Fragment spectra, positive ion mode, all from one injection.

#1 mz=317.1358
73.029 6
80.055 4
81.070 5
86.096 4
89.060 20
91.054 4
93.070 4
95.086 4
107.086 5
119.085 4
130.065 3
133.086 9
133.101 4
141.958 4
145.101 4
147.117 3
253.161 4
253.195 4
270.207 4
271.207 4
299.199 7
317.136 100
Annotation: Low-mass fragments fit 147.117 C11H15+, 145.101 C11H13+, 133.101 C10H13+, 130.065 C9H8N+, 119.085 C9H11+, 107.086 C8H11+, 95.086 C7H11+, 93.070 C7H9+, 91.054 C7H7+, 89.060 C4H9O2+, 86.096 C5H12N+, 81.070 C6H9+, 73.029 C3H5O2+. No confident formula. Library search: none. tR 153 s.

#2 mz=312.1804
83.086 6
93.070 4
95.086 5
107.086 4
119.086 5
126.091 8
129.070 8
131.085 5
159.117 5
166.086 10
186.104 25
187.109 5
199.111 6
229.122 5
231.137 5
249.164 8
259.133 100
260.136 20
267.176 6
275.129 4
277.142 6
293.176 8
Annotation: Tentative composition C16H26NO5+. A better scan would help confirm this. Estimated probability 0.78. tR 154 s.
Annotated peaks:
277.142 C16H21O4+ loss of H2O + NH3
259.133 C16H19O3+ loss of 2 H2O + NH3
231.137 C15H19O2+ loss of CH7NO3
229.122 C15H17O2+ loss of CH9NO3
199.111 C14H15O+
186.104 C13H14O+•
166.086 C9H12NO2+
159.117 C12H15+
131.085 C10H11+
129.070 C10H9+
119.086 C9H11+
107.086 C8H11+
95.086 C7H11+
93.070 C7H9+
83.086 C6H11+

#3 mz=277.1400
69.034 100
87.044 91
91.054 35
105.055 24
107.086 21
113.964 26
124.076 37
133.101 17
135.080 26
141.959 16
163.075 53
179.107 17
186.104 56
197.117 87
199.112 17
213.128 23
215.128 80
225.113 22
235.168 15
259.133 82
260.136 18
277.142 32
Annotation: Low-mass fragments fit 133.101 C10H13+, 107.086 C8H11+, 105.055 C4H9O3+, 91.054 C7H7+, 87.044 C4H7O2+. Formula candidates: C11H21N2O6+, score 0.27. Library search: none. tR 154 s.

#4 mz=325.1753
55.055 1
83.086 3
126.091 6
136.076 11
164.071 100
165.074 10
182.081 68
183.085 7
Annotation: Tentative composition C16H25N2O5+. This spectrum alone may not be enough to confirm it. Estimated probability 0.72. tR 155 s.
Annotated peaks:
182.081 C9H12NO3+
164.071 C9H10NO2+
136.076 C8H10NO+
126.091 C7H12NO+

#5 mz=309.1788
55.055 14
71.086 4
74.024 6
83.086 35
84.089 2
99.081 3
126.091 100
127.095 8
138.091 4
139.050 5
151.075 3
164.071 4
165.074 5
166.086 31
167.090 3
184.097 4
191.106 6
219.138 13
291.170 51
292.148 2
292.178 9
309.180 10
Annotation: Precursor loses H2O to 291.170. Formula candidates: C16H25N2O4+, score 0.79; C14H26N2NaO4+, score 0.13. If right, neutral C16H24N2O4, [M+H]+. Assuming C16H25N2O4+: peaks explained: 291.170 C16H23N2O3+, 219.138 C14H19O2+, 191.106 C12H15O2+, 166.086 C9H12NO2+, 164.071 C9H10NO2+, 139.050 C6H7N2O2+, 126.091 C7H12NO+, 83.086 C6H11+, 74.024 C2H4NO2+, 71.086 C5H11+, 55.055 C4H7+. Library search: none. tR 155 s.

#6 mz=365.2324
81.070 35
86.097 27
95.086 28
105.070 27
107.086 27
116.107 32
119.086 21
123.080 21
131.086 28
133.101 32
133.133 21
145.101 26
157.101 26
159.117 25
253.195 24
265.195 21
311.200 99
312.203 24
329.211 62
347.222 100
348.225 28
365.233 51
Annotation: Precursor loses H2O to 347.222, 2 H2O to 329.211, 3 H2O to 311.200. Low-mass fragments fit 159.117 C12H15+, 157.101 C12H13+, 145.101 C11H13+, 133.133 C6H17N2O+, 133.101 C10H13+, 131.086 C10H11+, 119.086 C9H11+, 107.086 C8H11+, 105.070 C8H9+, 95.086 C7H11+, 86.097 C5H12N+, 81.070 C6H9+. No confident formula. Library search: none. tR 155 s.

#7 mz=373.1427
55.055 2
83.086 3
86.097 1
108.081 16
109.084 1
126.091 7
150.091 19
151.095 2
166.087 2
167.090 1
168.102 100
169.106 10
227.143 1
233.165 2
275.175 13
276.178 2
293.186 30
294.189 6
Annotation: Precursor loses SO3 to 293.186. Low-mass fragments fit 108.081 C7H10N+. Formula candidates: C16H25N2O6S+, score 0.25. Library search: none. tR 156 s.

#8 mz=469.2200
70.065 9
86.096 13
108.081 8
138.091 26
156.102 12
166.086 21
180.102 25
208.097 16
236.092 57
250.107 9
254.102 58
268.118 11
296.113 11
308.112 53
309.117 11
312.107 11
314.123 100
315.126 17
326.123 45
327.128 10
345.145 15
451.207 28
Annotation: C22H33N2O9+; most likely C22H32N2O9 as [M+H]+. No structure assigned. Estimated probability 0.77. tR 156 s.
Annotated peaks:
451.207 C22H31N2O8+ loss of H2O
326.123 C15H20NO7+
314.123 C14H20NO7+
312.107 C14H18NO7+
308.112 C15H18NO6+
296.113 C14H18NO6+
268.118 C13H18NO5+
254.102 C12H16NO5+
250.107 C13H16NO4+
236.092 C12H14NO4+
208.097 C11H14NO3+
180.102 C10H14NO2+
166.086 C9H12NO2+
156.102 C8H14NO2+
138.091 C8H12NO+
108.081 C7H10N+
86.096 C5H12N+
70.065 C4H8N+

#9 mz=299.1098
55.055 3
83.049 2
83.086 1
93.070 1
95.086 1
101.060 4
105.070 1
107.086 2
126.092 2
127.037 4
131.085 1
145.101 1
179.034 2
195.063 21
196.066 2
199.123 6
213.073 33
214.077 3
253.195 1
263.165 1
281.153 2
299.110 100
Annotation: Tentatively 3R-[3R-(3R-Hydroxybutyryloxy)-butyryloxy)buteric acid, CC(O)CC(=O)OC(C)CC(=O)OC(C)CC(=O)O (C12H20O7, [M+Na]+). Estimated probability 0.64. tR 157 s.
Candidates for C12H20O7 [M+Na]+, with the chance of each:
3R-[3R-(3R-Hydroxybutyryloxy)-butyryloxy)buteric acid, CC(O)CC(=O)OC(C)CC(=O)OC(C)CC(=O)O: 0.64
none of these: 0.36
Annotated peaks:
299.110 precursor
213.073 C8H14NaO5+ loss of C4H6O2
195.063 C8H12NaO4+
179.034 C9H7O4+
127.037 C4H8NaO3+
107.086 C8H11+
105.070 C8H9+
101.060 C5H9O2+
83.049 C5H7O+
55.055 C4H7+

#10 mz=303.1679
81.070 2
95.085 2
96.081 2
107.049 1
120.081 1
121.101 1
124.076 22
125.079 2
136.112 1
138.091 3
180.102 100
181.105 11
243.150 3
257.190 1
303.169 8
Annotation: Tentative composition C17H23N2O3+. Estimated probability 0.53. tR 157 s.
Annotated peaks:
303.169 precursor
180.102 C10H14NO2+
124.076 C7H10NO+

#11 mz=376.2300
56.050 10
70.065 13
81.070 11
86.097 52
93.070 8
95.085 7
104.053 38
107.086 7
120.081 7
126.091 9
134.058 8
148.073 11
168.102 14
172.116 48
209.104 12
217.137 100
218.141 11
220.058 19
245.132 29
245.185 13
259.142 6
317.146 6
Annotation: Low-mass fragments fit 120.081 C8H10N+, 107.086 C8H11+, 95.085 C7H11+, 93.070 C7H9+, 86.097 C5H12N+, 81.070 C6H9+, 70.065 C4H8N+, 56.050 C3H6N+. No confident formula. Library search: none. tR 157 s.

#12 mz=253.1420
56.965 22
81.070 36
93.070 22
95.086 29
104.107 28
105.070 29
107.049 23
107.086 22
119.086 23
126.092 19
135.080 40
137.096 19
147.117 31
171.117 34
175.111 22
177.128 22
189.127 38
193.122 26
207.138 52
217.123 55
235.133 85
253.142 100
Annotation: C14H21O4+; most likely C14H20O4 as [M+H]+. No structure assigned. Estimated probability 0.89. tR 157 s.
Annotated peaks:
253.142 precursor
235.133 C14H19O3+ loss of H2O
217.123 C14H17O2+ loss of 2 H2O
207.138 C13H19O2+ loss of CH2O2
193.122 C12H17O2+ loss of C2H4O2
189.127 C13H17O+ loss of CH2O2 + H2O
177.128 C12H17O+ loss of C2H4O3
175.111 C12H15O+ loss of C2H6O3
171.117 C13H15+ loss of CH6O4
147.117 C11H15+
137.096 C9H13O+
135.080 C9H11O+
119.086 C9H11+
107.086 C8H11+
107.049 C7H7O+
105.070 C8H9+
95.086 C7H11+
93.070 C7H9+
81.070 C6H9+

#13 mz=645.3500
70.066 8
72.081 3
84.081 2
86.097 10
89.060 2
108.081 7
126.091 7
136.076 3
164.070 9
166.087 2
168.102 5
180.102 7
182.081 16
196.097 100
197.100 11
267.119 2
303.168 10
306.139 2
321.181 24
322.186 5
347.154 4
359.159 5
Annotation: Tentative composition C33H49N4O9+. Another ion of the same compound would help confirm this. Estimated probability 0.56. tR 158 s.
Annotated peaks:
359.159 C19H23N2O5+
321.181 C17H25N2O4+
196.097 C10H14NO3+
182.081 C9H12NO3+
180.102 C10H14NO2+
168.102 C9H14NO2+
164.070 C9H10NO2+
126.091 C7H12NO+
108.081 C7H10N+
86.097 C5H12N+
70.066 C4H8N+

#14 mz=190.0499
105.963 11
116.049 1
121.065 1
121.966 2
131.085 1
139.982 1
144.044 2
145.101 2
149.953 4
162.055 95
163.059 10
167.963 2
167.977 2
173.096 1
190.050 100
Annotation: [M+H]+ of C10H7NO3; a weak lead is Kynurenic acid, O=C(O)c1cc(=O)c2ccccc2[nH]1 or something close to it. Likely class: Quinolines and derivatives. Estimated probability 0.54. tR 158 s.
Candidates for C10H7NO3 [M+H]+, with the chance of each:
Kynurenic acid, O=C(O)c1cc(=O)c2ccccc2[nH]1: 0.32
8-hydroxy-2-quinolinecarboxylic acid, O=C(O)c1ccc2cccc(O)c2n1: 0.05
none of these: 0.63
Annotated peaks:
190.050 precursor
162.055 C9H8NO2+ loss of CO

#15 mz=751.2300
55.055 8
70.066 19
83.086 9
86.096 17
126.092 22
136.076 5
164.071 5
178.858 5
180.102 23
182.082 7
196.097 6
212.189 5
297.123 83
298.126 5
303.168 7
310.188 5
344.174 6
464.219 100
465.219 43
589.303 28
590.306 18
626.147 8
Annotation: Low-mass fragments fit 136.076 C8H10NO+, 86.096 C5H12N+, 83.086 C6H11+, 70.066 C4H8N+, 55.055 C4H7+. No confident formula. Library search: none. tR 159 s.

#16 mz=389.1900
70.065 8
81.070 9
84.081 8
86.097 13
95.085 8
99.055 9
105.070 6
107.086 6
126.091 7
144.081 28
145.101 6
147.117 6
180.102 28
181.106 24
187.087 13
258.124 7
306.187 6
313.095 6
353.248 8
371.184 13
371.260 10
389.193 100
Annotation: Low-mass fragments fit 147.117 C11H15+, 145.101 C11H13+, 144.081 C10H10N+, 107.086 C8H11+, 105.070 C8H9+, 99.055 C4H7N2O+, 95.085 C7H11+, 86.097 C5H12N+, 84.081 C5H10N+, 81.070 C6H9+, 70.065 C4H8N+. No confident formula. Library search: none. tR 160 s.

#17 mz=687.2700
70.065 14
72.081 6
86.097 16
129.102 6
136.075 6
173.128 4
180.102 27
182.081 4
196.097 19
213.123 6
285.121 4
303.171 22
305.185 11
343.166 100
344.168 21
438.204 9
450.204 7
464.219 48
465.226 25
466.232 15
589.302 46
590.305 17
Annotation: Tentative composition C33H43N4O10S+. Estimated probability 0.54. tR 160 s.
Annotated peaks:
589.302 C33H41N4O6+ loss of H2O4S
305.185 C17H25N2O3+
303.171 C17H23N2O3+
285.121 C11H17N4O5+
213.123 C10H17N2O3+
196.097 C10H14NO3+
180.102 C10H14NO2+
173.128 C8H17N2O2+
136.075 C8H10NO+
129.102 C6H13N2O+
86.097 C5H12N+
72.081 C4H10N+
70.065 C4H8N+

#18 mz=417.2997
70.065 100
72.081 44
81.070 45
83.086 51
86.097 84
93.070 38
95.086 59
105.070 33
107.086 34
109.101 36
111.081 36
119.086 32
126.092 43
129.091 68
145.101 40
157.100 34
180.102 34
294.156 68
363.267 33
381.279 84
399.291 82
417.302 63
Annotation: Precursor loses H2O to 399.291, 2 H2O to 381.279, 3 H2O to 363.267. Low-mass fragments fit 145.101 C11H13+, 119.086 C9H11+, 109.101 C8H13+, 107.086 C8H11+, 105.070 C8H9+, 95.086 C7H11+, 93.070 C7H9+, 86.097 C5H12N+, 83.086 C6H11+, 81.070 C6H9+, 72.081 C4H10N+, 70.065 C4H8N+. No confident formula. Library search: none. tR 161 s.

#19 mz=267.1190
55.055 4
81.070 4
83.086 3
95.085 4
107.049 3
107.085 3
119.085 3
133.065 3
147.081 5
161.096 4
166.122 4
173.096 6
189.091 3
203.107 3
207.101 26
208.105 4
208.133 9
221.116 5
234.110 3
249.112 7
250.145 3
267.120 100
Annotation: Tentative composition C12H20NaO5+. A better scan would help confirm this. Estimated probability 0.79. tR 161 s.
Annotated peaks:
267.120 precursor
249.112 C12H18NaO4+ loss of H2O
221.116 C11H18NaO3+ loss of CH2O2
207.101 C12H15O3+ loss of H5NaO2
189.091 C12H13O2+ loss of H7NaO3
173.096 C12H13O+ loss of H7NaO4
161.096 C11H13O+
147.081 C10H11O+
133.065 C9H9O+
119.085 C9H11+
107.085 C8H11+
107.049 C7H7O+
95.085 C7H11+
83.086 C6H11+
81.070 C6H9+
55.055 C4H7+

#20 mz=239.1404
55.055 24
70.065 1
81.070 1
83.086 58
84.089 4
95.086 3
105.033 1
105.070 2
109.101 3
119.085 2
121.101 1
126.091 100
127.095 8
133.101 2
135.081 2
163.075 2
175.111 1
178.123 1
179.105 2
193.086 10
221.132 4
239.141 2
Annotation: C12H19N2O3+; most likely C12H18N2O3 as [M+H]+. No structure assigned. Estimated probability 0.89. tR 161 s.
Annotated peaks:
239.141 precursor
193.086 C11H13O3+ loss of CH6N2
126.091 C7H12NO+
83.086 C6H11+
55.055 C4H7+

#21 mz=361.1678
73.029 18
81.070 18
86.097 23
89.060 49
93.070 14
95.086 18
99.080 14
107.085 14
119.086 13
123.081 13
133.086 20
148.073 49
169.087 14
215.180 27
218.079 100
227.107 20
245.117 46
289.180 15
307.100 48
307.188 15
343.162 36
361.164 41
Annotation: Low-mass fragments fit 119.086 C9H11+, 107.085 C8H11+, 95.086 C7H11+, 93.070 C7H9+, 89.060 C4H9O2+, 86.097 C5H12N+, 81.070 C6H9+, 73.029 C3H5O2+. No confident formula. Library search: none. tR 161 s.

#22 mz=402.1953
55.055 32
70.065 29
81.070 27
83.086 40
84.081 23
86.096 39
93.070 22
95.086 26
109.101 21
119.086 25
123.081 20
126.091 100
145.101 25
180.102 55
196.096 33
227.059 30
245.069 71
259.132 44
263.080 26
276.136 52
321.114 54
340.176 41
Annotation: Low-mass fragments fit 145.101 C11H13+, 119.086 C9H11+, 109.101 C8H13+, 95.086 C7H11+, 93.070 C7H9+, 86.096 C5H12N+, 84.081 C5H10N+, 83.086 C6H11+, 81.070 C6H9+, 70.065 C4H8N+, 55.055 C4H7+. No confident formula. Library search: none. tR 163 s.

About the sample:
Source: Rattus norvegicus
Instrument: Q Exactive
Preparation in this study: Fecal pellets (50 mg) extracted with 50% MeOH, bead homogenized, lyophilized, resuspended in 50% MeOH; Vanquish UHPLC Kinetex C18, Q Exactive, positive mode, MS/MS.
Material: feces
Title: ONR RatStudy
MassIVE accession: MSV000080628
